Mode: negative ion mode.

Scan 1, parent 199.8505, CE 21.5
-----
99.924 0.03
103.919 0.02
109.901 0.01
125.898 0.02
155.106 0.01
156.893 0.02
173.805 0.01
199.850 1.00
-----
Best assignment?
Likely inorganic or metal-containing ion. Confidence 0.80. RT = 1 s

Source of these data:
Organism: Solanum lycopersicum
Instrument: Thermo Q Exactive Plus Orbitrap
Study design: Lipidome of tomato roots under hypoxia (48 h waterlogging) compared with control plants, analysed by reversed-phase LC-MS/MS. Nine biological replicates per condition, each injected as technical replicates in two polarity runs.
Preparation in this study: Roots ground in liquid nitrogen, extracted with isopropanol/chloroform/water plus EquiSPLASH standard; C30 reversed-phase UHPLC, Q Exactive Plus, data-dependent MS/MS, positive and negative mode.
Run details: treatment: hypoxia (48 h waterlogging); material: roots; extract: isopropanol/chloroform/methanol lipid extraction; strain: Moneymaker; method: C30 reversed phase, negative mode
Dataset: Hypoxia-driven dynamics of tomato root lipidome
